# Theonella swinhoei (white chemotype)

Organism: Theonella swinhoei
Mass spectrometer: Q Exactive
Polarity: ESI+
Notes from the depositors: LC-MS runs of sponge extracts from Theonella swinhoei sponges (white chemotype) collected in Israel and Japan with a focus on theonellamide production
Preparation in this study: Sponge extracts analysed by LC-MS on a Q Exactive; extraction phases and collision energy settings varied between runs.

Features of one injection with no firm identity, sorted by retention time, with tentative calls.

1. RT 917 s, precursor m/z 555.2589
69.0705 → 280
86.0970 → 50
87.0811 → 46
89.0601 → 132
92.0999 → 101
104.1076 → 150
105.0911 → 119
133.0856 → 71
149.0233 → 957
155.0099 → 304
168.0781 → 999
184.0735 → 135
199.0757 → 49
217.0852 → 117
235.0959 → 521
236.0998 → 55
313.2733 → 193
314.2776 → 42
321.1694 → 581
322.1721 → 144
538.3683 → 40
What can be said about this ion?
Small ions: 105.0911 C5H13O2+, 104.1076 C5H14NO+, 89.0601 C4H9O2+, 86.0970 C5H12N+, 69.0705 C5H9+.

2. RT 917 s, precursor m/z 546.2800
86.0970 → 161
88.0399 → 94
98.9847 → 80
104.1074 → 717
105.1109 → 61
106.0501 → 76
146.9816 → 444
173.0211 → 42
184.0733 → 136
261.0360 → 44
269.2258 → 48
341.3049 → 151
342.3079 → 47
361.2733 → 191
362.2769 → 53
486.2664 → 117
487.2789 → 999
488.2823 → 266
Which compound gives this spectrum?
Small ions: 106.0501 C3H8NO3+, 104.1074 C5H14NO+, 88.0399 C3H6NO2+, 86.0970 C5H12N+.

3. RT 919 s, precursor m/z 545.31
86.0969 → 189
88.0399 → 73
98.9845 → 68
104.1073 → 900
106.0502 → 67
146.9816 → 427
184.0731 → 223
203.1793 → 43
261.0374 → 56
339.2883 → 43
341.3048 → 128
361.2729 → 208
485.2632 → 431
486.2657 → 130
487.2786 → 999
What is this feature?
Small ions: 106.0502 C3H8NO3+, 104.1073 C5H14NO+, 88.0399 C3H6NO2+, 86.0969 C5H12N+.

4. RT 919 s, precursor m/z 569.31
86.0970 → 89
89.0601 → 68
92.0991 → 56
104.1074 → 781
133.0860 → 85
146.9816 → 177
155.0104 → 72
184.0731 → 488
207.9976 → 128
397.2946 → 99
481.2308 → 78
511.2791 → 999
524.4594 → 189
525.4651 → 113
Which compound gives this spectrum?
Small ions: 104.1074 C5H14NO+, 89.0601 C4H9O2+, 86.0970 C5H12N+.

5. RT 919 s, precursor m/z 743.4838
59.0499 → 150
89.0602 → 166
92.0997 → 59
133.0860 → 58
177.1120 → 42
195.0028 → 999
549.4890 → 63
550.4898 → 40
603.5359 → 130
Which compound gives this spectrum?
Small ions: 89.0602 C4H9O2+, 59.0499 C3H7O+.

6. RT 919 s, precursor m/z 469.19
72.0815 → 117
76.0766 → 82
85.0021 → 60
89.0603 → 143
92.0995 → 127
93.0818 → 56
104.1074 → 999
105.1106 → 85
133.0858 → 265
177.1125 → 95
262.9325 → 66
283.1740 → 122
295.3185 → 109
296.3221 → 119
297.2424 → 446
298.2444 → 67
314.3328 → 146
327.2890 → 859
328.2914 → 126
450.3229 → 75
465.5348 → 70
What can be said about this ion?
Small ions: 104.1074 C5H14NO+, 89.0603 C4H9O2+, 72.0815 C4H10N+.

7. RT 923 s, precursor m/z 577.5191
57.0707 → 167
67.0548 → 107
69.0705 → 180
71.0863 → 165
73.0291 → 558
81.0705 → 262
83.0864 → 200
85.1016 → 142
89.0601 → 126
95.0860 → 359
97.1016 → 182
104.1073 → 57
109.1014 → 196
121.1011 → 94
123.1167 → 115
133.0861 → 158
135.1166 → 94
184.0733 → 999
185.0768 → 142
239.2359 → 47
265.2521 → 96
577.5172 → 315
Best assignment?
Small ions: 135.1166 C10H15+, 133.0861 C6H13O3+, 123.1167 C9H15+, 121.1011 C9H13+, 109.1014 C8H13+, 104.1073 C5H14NO+, 97.1016 C7H13+, 95.0860 C7H11+, 89.0601 C4H9O2+, 85.1016 C6H13+, 83.0864 C6H11+, 81.0705 C6H9+, 73.0291 C3H5O2+, 71.0863 C5H11+, 69.0705 C5H9+, 67.0548 C5H7+, 57.0707 C4H9+.

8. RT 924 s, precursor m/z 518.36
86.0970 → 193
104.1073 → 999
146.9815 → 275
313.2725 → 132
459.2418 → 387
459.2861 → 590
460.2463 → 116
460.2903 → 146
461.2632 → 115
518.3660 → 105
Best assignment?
Small ions: 104.1073 C5H14NO+, 86.0970 C5H12N+.
